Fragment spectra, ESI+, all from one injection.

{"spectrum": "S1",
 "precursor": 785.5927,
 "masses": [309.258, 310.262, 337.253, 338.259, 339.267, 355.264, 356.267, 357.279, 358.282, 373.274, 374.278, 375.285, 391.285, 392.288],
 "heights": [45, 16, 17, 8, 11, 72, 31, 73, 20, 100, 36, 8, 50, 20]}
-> Best ion formula, uncertain: C48H81O8+. Retention 5.7 min.
Assigned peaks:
309.258 C23H33+
337.253 C24H33O+
355.264 C24H35O2+
357.279 C24H37O2+
373.274 C24H37O3+
391.285 C24H39O4+

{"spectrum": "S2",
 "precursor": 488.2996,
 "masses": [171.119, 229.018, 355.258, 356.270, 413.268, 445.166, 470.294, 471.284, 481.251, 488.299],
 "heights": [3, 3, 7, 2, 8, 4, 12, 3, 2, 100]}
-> The ion is C26H43NNaO6+. Retention 4.9 min.

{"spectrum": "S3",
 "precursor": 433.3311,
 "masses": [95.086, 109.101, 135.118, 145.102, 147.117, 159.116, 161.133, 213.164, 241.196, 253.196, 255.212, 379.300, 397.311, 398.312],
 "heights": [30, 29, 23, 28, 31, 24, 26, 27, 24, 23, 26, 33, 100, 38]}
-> Tentatively trihydroxycholestanoic acid, CC(CCCC(C)C1CCC2C3C(O)CC4CC(O)CCC4(C)C3CC(O)C12C)C(=O)O or a related isomer (C27H46O5, [M+H-H2O]+). Retention 6.6 min.
Assigned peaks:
95.086 C7H11+
109.101 C8H13+
145.102 C11H13+
147.117 C11H15+
161.133 C12H17+
213.164 C16H21+
241.196 C18H25+
255.212 C19H27+
379.300 C27H39O+ loss of 3 H2O
397.311 C27H41O2+ loss of 2 H2O
Structure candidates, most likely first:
3beta,4beta-dihydroxycholest-5-en-26-oate, CC(CCCC(C)C1CCC2C3CC=C4C(O)C(O)CCC4(C)C3CCC12C)C(=O)O as [M+H]+: 5%
trihydroxycholestanoic acid, CC(CCCC(C)C1CCC2C3C(O)CC4CC(O)CCC4(C)C3CC(O)C12C)C(=O)O as [M+H-H2O]+: 4%
CC(CCCC(C)C1CC(O)C2C3C(O)CC4CC(O)CCC4(C)C3CCC12C)C(=O)O as [M+H-H2O]+: 3%
CC(CCCC(C)C1C(O)CC2C3C(O)CC4CC(O)CCC4(C)C3CCC21C)C(=O)O as [M+H-H2O]+: 3%
other: 85%

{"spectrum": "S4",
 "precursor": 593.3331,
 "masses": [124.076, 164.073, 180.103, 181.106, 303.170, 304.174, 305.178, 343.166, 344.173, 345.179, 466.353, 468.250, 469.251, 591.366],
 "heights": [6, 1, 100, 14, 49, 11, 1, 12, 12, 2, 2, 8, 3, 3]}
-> [M+H]+ of C33H44N4O6; best candidate, uncertain: Urobilinogen, CCC1=C(C)C(Cc2[nH]c(Cc3[nH]c(CC4NC(=O)C(C)=C4CC)c(C)c3CCC(=O)O)c(CCC(=O)O)c2C)NC1=O. Class: Tetrapyrroles and derivatives. Retention 5.4 min.
Assigned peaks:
124.076 C7H10NO+
180.103 C10H14NO2+
303.170 C17H23N2O3+
343.166 C19H23N2O4+
344.173 C19H24N2O4+•
468.250 C26H34N3O5+
Structure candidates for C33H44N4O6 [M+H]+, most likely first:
Urobilinogen, CCC1=C(C)C(Cc2[nH]c(Cc3[nH]c(CC4NC(=O)C(C)=C4CC)c(C)c3CCC(=O)O)c(CCC(=O)O)c2C)NC1=O: 65%
CCC1=C(C)C(Cc2[nH]c(Cc3[nH]c(CC4NC(=O)C(CC)=C4C)c(C)c3CCC(=O)O)c(CCC(=O)O)c2C)NC1=O: 6%
other: 29%

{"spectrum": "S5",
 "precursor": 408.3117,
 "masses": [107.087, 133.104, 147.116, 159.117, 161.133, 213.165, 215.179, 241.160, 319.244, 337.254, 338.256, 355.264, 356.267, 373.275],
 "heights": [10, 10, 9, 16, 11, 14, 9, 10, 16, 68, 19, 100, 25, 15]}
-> Tentatively 7alpha-hydroxy-3-oxo-5beta-cholan-24-oate, CC(CCC(=O)O)C1CCC2C3C(O)CC4CC(=O)CCC4(C)C3CCC12C or a related isomer (C24H38O4, [M+NH4]+). Class: Steroids and steroid derivatives. Retention 6.2 min.
Assigned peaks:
159.117 C12H15+
161.133 C12H17+
213.165 C16H21+
319.244 C24H31+ loss of H11NO4
337.254 C24H33O+ loss of H9NO3
355.264 C24H35O2+ loss of 2 H2O + NH3
373.275 C24H37O3+ loss of H2O + NH3
Structure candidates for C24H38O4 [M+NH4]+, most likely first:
7alpha-hydroxy-3-oxo-5beta-cholan-24-oate, CC(CCC(=O)O)C1CCC2C3C(O)CC4CC(=O)CCC4(C)C3CCC12C: 40%
12alpha-hydroxy-3-oxo-5beta-cholan-24-oate, CC(CCC(=O)O)C1CCC2C3CCC4CC(=O)CCC4(C)C3CC(O)C12C: 24%
3beta-Hydroxy-11-oxo-5beta-cholan-24-oic Acid, CC(CCC(=O)O)C1CCC2C3CCC4CC(O)CCC4(C)C3C(=O)CC12C: 6%
CC(CCC(=O)O)C1CCC2C3CC(=O)C4CC(O)CCC4(C)C3CCC12C: 5%
other: 25%

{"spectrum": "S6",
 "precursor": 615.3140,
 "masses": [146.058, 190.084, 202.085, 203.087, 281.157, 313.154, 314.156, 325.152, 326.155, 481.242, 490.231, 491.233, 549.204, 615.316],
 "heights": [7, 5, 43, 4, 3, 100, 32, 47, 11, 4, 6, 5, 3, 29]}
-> [M+Na]+ of C33H44N4O6, probably Urobilinogen, CCC1=C(C)C(Cc2[nH]c(Cc3[nH]c(CC4NC(=O)C(C)=C4CC)c(C)c3CCC(=O)O)c(CCC(=O)O)c2C)NC1=O. Retention 5.5 min.
Assigned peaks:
146.058 C7H9NNaO+
190.084 C9H13NNaO2+
202.085 C10H13NNaO2+
313.154 C16H22N2NaO3+
481.242 C24H34N4NaO5+
490.231 C26H33N3NaO5+
615.316 C33H44N4NaO6+ (precursor)
Structure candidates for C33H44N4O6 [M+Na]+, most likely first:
Urobilinogen, CCC1=C(C)C(Cc2[nH]c(Cc3[nH]c(CC4NC(=O)C(C)=C4CC)c(C)c3CCC(=O)O)c(CCC(=O)O)c2C)NC1=O: 72%
CCC1=C(C)C(Cc2[nH]c(Cc3[nH]c(CC4NC(=O)C(CC)=C4C)c(C)c3CCC(=O)O)c(CCC(=O)O)c2C)NC1=O: 8%
other: 20%

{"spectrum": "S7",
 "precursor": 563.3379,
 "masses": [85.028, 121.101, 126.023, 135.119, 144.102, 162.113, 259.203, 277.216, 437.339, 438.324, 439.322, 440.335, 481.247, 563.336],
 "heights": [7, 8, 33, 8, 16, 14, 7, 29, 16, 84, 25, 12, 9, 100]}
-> Best ion formula, uncertain: C27H51N2O8S+. Retention 5.0 min.
Assigned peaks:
85.028 C4H5O2+
126.023 C2H8NO3S+
144.102 C7H14NO2+
162.113 C7H16NO3+
259.203 C13H27N2O3+
277.216 C18H29O2+
437.339 C25H45N2O4+
438.324 C25H44NO5+
439.322 C21H47N2O5S+
563.336 C27H51N2O8S+ (precursor)
Structure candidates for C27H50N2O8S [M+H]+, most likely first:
C[N+](C)(C)CC(CC(=O)[O-])OC(=O)CCCCCCCC=CCCCCCCCC(=O)NCCS(=O)(=O)O (in silico): 18%
other: 82%

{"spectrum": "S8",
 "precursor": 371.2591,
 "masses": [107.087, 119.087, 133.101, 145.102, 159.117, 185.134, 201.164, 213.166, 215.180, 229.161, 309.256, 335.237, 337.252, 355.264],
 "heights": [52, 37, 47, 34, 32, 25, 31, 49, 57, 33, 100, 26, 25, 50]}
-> The ion is C24H35O3+. Retention 5.0 min.

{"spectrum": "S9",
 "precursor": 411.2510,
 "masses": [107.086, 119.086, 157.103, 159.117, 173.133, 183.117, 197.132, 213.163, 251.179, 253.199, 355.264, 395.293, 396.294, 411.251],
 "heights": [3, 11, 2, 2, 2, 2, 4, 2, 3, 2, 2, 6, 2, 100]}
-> C24H36NaO4+; most likely C24H36O4 as [M+Na]+. No structure assigned. Class: Steroids and steroid derivatives. Retention 5.9 min.
Assigned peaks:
107.086 C8H11+
119.086 C9H11+
159.117 C12H15+
173.133 C13H17+
183.117 C14H15+
197.132 C15H17+
411.251 C24H36NaO4+ (precursor)
Structure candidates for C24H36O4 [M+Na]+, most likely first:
3,12-Diketocholanic acid, CC(CCC(=O)O)C1CCC2C3CCC4CC(=O)CCC4(C)C3CC(=O)C12C: 39%
7alpha-hydroxy-3-oxochol-4-en-24-oate, CC(CCC(=O)O)C1CCC2C3C(O)CC4=CC(=O)CCC4(C)C3CCC12C: 16%
3,6-Diketocholanic acid, CC(CCC(=O)O)C1CCC2C3CC(=O)C4CC(=O)CCC4(C)C3CCC12C: 8%
CC(CCC(=O)O)C1CC(=O)C2=C3CCC4CC(O)CCC4(C)C3CCC21C: 5%
other: 32%

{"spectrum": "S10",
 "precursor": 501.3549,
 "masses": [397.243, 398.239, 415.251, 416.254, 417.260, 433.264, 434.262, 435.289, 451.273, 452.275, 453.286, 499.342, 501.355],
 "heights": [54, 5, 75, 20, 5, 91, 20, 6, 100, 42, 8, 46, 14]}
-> The ion is C29H50NaO5+. This ion alone may not settle the call. Much of the strong signal is not assigned to this ion. Retention 7.0 min.

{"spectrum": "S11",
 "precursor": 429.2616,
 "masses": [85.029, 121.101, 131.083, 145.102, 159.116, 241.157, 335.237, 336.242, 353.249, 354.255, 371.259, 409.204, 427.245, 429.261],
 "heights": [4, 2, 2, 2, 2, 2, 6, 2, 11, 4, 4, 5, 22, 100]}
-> The ion is C24H38NaO5+. Class: Steroids and steroid derivatives. Retention 5.0 min.
Assigned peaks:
85.029 C4H5O2+
121.101 C9H13+
145.102 C11H13+
241.157 C15H22NaO+
353.249 C24H33O2+ loss of H5NaO3
371.259 C24H35O3+ loss of H3NaO2
429.261 C24H38NaO5+ (precursor)

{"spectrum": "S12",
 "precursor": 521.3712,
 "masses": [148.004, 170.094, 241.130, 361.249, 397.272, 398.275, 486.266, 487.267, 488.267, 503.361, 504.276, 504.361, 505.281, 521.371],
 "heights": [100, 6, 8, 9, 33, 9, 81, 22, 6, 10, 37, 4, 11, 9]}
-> The ion is C28H49N4O5+. A better scan would help confirm this. Much of the strong signal is not assigned to this ion. Retention 5.1 min.

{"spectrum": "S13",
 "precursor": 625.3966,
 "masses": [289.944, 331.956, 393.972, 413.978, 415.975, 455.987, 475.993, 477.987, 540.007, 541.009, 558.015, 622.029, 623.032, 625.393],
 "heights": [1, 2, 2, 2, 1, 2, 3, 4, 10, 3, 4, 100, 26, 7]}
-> Best ion formula, uncertain: C34H57O10+. The call may need more than this one scan. Much of the strong signal is not assigned to this ion. Retention 6.8 min.

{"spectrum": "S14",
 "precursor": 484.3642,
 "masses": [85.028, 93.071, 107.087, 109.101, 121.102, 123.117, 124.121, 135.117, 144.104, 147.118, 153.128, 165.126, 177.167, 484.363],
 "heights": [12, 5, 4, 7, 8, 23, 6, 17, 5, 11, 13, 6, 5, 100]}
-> Best ion formula, uncertain: C27H50NO6+. Retention 5.0 min.
Assigned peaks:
85.028 C4H5O2+
93.071 C7H9+
109.101 C8H13+
121.102 C9H13+
123.117 C9H15+
135.117 C10H15+
147.118 C11H15+
153.128 C10H17O+
484.363 C27H50NO6+ (precursor)

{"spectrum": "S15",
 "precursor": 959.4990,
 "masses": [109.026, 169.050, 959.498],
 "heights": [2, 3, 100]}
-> C49H76NaO17+; most likely C49H76O17 as [M+Na]+. No structure assigned. This ion alone may not settle the call. Retention 6.7 min.
Assigned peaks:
109.026 C4H6NaO2+
169.050 C8H9O4+
959.498 C49H76NaO17+ (precursor)

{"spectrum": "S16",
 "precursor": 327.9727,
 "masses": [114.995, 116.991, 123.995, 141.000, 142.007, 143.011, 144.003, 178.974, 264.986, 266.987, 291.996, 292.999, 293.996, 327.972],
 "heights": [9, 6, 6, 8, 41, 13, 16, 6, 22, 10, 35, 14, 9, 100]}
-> C9H6Cl2F6NO+; most likely C9H5Cl2F6NO as [M+H]+. No structure assigned. Retention 6.5 min.
Assigned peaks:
114.995 C5H4ClO+
123.995 C6H3ClN+
142.007 C6H5ClNO+
144.003 C3H5ClF2NO+
264.986 C8H4ClF6O+ loss of CH2ClN
291.996 C9H5ClF6NO+ loss of HCl
327.972 C9H6Cl2F6NO+ (precursor)
Structure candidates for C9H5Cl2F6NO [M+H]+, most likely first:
2,5-dichloro-4-(1,1,2,3,3,3-hexafluoropropoxy)aniline, Nc1cc(Cl)c(OC(F)(F)C(F)C(F)(F)F)cc1Cl: 48%
Nc1c(Cl)cc(OC(F)(F)C(F)C(F)(F)F)cc1Cl (in silico): 3%
other: 49%

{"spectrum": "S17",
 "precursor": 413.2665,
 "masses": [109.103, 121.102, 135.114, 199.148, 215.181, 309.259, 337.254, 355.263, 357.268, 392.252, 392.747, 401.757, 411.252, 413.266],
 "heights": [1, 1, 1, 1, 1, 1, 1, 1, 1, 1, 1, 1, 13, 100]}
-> The ion is C24H38NaO4+. Retention 5.8 min.

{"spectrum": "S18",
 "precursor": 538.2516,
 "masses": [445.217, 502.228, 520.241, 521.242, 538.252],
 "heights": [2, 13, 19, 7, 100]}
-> Best ion formula, uncertain: C30H34F2N3O4+. A better scan would help confirm this. Retention 5.1 min.
Assigned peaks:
502.228 C30H31FN2O4+•
520.241 C30H32F2N3O3+ loss of H2O
538.252 C30H34F2N3O4+ (precursor)
Structure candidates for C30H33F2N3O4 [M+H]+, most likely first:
CC(C)(O)c1ccc(CN2CCC(c3ccc4ncc(C5CCC(=O)NC5=O)cc4c3F)C(C)(O)C2)cc1F: 26%
Cc1cccc(C(F)F)c1Oc1ccc(C(C)(C)O)cc1-c1cn(C)c(=O)c2[nH]c(C(=O)NC(C)(C)C)cc12: 6%
Cc1cc(F)cc(C)c1Oc1ccc(C(C)(O)CF)cc1-c1cn(C)c(=O)c2[nH]c(C(=O)NC(C)(C)C)cc12: 3%
other: 65%

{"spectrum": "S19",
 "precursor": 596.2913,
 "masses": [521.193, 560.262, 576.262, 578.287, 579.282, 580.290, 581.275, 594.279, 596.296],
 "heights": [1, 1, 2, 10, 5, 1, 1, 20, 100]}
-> Best ion formula, uncertain: C26H46NO14+. A better scan would help confirm this. Retention 5.2 min.

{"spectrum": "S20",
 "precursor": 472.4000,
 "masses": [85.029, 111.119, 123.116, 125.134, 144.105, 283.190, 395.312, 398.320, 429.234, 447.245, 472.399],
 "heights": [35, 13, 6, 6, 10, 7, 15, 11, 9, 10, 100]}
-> Best ion formula, uncertain: C27H54NO5+. A better scan would help confirm this. Retention 6.2 min.

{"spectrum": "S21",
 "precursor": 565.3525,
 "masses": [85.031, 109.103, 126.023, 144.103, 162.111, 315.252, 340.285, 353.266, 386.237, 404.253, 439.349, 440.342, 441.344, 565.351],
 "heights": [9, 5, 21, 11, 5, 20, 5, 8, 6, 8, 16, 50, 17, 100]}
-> C27H53N2O8S+; most likely C27H52N2O8S as [M+H]+. No structure assigned. Retention 5.2 min.
Assigned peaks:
126.023 C2H8NO3S+
144.103 C7H14NO2+
315.252 C18H35O4+
340.285 C20H38NO3+
353.266 C16H37N2O6+
386.237 C20H36NO4S+
565.351 C27H53N2O8S+ (precursor)
Structure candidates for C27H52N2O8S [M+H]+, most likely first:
C[N+](C)(C)CC(CC(=O)[O-])OC(=O)CCCCCCCCCCCCCCCCC(=O)NCCS(=O)(=O)O (in silico): 22%
other: 78%

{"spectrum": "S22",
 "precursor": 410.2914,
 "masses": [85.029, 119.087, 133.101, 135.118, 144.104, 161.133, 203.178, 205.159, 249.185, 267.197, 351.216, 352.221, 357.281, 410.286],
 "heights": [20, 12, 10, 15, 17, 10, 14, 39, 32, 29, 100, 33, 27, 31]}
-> Best ion formula, uncertain: C23H40NO5+. A better scan would help confirm this. Retention 5.7 min.

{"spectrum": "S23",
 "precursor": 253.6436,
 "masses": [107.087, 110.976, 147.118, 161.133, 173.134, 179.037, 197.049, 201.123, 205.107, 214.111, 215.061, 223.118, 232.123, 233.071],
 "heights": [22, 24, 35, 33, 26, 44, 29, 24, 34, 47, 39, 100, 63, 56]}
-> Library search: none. Formula: undetermined. Retention 5.8 min.

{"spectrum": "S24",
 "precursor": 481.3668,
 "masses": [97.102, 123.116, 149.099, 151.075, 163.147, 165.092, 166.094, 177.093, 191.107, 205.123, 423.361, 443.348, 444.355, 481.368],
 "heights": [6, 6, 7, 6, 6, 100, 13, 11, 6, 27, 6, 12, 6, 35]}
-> C30H50NaO3+; most likely C30H50O3 as [M+Na]+. No structure assigned. A better scan would help confirm this. Retention 7.4 min.
Assigned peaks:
151.075 C9H11O2+
165.092 C10H13O2+
191.107 C12H15O2+
205.123 C13H17O2+
481.368 C30H50NaO3+ (precursor)

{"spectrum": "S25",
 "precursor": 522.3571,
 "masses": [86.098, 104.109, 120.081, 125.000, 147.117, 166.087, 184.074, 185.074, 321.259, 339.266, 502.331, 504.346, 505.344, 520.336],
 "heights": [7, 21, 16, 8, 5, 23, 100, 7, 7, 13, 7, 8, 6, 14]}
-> The ion is C26H53NO7P+. A better scan would help confirm this. Retention 6.4 min.
Assigned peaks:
120.081 C8H10N+
125.000 C2H6O4P+
147.117 C11H15+
166.087 C9H12NO2+
184.074 C5H15NO4P+
339.266 C17H40O4P+
504.346 C26H51NO6P+ loss of H2O

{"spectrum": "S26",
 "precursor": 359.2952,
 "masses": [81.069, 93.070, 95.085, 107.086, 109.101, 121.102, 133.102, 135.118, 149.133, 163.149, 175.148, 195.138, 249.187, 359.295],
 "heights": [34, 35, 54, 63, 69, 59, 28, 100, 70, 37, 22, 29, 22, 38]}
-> [M+H-H2O]+ of C24H40O3; best candidate, uncertain: Lithocholic acid, CC(CCC(=O)O)C1CCC2C3CCC4CC(O)CCC4(C)C3CCC12C. Retention 7.0 min.
Assigned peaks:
93.070 C7H9+
95.085 C7H11+
107.086 C8H11+
109.101 C8H13+
121.102 C9H13+
133.102 C10H13+
135.118 C10H15+
149.133 C11H17+
163.149 C12H19+
175.148 C13H19+
195.138 C12H19O2+
359.295 C24H39O2+ (precursor)
Structure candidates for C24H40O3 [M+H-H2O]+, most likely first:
Lithocholic acid, CC(CCC(=O)O)C1CCC2C3CCC4CC(O)CCC4(C)C3CCC12C: 60%
CC(CCC(=O)O)C1CCC2C3CCC4CCCC(O)C4(C)C3CCC12C: 4%
7alpha-Hydroxy-5beta-cholan-24-oic Acid, CC(CCC(=O)O)C1CCC2C3C(O)CC4CCCCC4(C)C3CCC12C: 3%
other: 33%

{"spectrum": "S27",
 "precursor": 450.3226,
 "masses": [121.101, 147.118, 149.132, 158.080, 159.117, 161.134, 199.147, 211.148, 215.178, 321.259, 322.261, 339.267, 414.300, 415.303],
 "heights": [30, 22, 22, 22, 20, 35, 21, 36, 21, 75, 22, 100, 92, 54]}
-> The ion is C26H44NO5+. Retention 5.5 min.
Assigned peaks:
121.101 C9H13+
147.118 C11H15+
149.132 C11H17+
159.117 C12H15+
161.134 C12H17+
211.148 C16H19+
321.259 C24H33+
414.300 C26H40NO3+ loss of 2 H2O

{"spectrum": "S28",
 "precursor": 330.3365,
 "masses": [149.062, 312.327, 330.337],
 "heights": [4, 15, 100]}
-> The ion is C20H44NO2+. A better scan would help confirm this. Retention 6.5 min.
Assigned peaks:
312.327 C20H42NO+ loss of H2O
330.337 C20H44NO2+ (precursor)
Structure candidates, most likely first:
eicosanoate, CCCCCCCCCCCCCCCCCCCC(=O)O as [M+NH4]+: 28%
N,N-dimethyl-Safingol, CCCCCCCCCCCCCCCC(O)C(CO)N(C)C as [M+H]+: 3%
other: 69%

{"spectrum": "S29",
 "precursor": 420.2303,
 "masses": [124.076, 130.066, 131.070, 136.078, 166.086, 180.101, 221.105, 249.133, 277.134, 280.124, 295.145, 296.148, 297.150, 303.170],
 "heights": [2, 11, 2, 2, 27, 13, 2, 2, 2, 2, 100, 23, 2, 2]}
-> Best ion formula, uncertain: C25H30N3O3+. Retention 5.2 min.
Assigned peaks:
130.066 C9H8N+
166.086 C9H12NO2+
295.145 C18H19N2O2+

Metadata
Source: Acinonyx jubatus
Instrument: maXis
Preparation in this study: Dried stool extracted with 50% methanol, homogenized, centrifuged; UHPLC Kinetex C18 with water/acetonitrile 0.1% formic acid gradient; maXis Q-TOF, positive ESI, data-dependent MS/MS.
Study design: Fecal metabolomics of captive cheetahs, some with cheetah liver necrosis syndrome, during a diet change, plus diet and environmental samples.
Material: feces
Time: day 4 of diet change
Health: healthy
Study: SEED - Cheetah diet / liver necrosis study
